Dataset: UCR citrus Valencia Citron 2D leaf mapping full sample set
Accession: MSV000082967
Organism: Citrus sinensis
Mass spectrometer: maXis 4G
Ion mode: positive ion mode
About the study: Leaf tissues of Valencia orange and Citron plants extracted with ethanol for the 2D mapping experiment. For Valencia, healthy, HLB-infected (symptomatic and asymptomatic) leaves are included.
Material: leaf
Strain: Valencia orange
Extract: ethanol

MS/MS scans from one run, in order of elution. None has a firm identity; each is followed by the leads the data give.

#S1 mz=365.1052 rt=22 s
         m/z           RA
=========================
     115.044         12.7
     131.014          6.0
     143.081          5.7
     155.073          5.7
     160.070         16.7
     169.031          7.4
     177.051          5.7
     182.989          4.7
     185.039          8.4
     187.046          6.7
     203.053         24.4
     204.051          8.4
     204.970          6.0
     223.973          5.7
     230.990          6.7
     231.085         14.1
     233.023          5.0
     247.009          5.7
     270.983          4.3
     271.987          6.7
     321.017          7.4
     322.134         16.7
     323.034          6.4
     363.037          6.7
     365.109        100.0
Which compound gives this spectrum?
Neutral losses: C6H10O5 to 203.053, C6H12O6 to 185.039. No confident formula. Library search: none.

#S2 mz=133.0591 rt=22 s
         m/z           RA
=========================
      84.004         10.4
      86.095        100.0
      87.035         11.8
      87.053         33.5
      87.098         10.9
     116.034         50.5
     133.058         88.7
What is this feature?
Neutral losses: CH2O2 to 87.053. No confident formula. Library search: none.

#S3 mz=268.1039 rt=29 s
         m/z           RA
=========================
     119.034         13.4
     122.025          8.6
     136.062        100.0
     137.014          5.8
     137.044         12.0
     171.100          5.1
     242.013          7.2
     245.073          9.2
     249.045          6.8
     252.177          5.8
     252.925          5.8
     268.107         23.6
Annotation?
Likely Adenosine, Nc1ncnc2c1ncn2C1OC(CO)C(O)C1O (C10H13N5O4, [M+H]+). Confidence 0.81.
Ranked candidates for C10H13N5O4 [M+H]+: Adenosine, Nc1ncnc2c1ncn2C1OC(CO)C(O)C1O: 0.81 | not listed: 0.19
Peak formulas, by exact mass: 136.062 C5H6N5+ protonated adenine

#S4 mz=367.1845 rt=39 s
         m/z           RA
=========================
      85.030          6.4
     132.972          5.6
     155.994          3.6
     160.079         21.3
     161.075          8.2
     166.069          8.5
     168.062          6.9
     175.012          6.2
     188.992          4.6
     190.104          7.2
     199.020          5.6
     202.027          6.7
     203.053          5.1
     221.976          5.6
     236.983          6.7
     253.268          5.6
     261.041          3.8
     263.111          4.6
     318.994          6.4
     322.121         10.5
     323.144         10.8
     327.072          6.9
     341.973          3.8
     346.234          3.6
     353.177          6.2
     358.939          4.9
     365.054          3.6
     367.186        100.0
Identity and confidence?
Composition C18H27N2O6+; not identified further. A better scan would help confirm this.

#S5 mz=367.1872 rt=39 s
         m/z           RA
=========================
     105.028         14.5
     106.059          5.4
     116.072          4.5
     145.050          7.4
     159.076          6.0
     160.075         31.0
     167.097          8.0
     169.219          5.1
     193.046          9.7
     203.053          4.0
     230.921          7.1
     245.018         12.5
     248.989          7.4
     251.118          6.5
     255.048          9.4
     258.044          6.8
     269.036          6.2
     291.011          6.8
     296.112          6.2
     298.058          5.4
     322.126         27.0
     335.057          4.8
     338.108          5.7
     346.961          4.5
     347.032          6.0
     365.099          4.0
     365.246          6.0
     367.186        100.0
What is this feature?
Composition C18H27N2O6+; not identified further. A better scan would help confirm this.

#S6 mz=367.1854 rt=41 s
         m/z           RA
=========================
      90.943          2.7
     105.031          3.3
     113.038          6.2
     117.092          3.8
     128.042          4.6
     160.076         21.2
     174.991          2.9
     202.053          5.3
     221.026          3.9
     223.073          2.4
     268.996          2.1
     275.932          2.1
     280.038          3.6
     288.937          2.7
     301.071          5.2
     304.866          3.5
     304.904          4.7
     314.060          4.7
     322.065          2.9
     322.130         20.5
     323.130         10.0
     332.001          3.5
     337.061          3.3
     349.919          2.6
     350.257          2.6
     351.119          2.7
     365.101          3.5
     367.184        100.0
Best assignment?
Composition C18H27N2O6+; not identified further. A better scan would help confirm this.

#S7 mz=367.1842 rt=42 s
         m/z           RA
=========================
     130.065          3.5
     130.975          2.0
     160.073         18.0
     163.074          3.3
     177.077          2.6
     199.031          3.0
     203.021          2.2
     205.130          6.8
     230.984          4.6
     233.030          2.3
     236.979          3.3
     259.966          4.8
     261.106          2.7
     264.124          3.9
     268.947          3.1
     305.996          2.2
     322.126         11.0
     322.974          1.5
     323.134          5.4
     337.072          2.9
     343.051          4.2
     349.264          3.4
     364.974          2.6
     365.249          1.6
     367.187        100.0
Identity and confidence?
Likely formula C18H26N2O6 ([M+H]+, ion C18H27N2O6+). A better scan would help confirm this. Confidence 0.91.
Ranked candidates for C18H26N2O6 [M+H]+: CN(C)CCc1c[nH]c2ccc(OC3OC(CO)C(O)C(O)C3O)cc12: 0.48 | CN(C)CCc1c[nH]c2cc(OC3OC(CO)C(O)C(O)C3O)ccc12: 0.17 | not listed: 0.35
Peak formulas, by exact mass: 130.065 C9H8N+ | 163.074 C10H11O2+ | 261.106 C10H17N2O6+ | 264.124 C14H18NO4+ | 322.126 C16H20NO6+ loss of C2H7N | 367.187 C18H27N2O6+ precursor

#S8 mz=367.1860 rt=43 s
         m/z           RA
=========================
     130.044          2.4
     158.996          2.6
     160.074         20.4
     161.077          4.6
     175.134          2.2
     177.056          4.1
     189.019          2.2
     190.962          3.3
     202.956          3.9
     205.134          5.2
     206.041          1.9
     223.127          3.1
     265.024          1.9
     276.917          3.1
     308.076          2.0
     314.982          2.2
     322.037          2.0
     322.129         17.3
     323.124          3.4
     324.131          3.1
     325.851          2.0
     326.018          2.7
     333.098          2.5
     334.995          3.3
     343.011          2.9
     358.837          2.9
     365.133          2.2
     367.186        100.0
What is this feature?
Tentative composition C18H27N2O6+. Confidence 0.53.
Ranked candidates for C18H26N2O6 [M+H]+: CN(C)CCc1c[nH]c2ccc(OC3OC(CO)C(O)C(O)C3O)cc12: 0.20 | not listed: 0.80
Peak formulas, by exact mass: 160.074 C10H10NO+ | 175.134 C9H19O3+ | 177.056 C10H9O3+ | 205.134 C12H17N2O+ | 223.127 C8H19N2O5+ | 322.129 C16H20NO6+ loss of C2H7N | 323.124 C15H19N2O6+ loss of C3H8 | 367.186 C18H27N2O6+ precursor
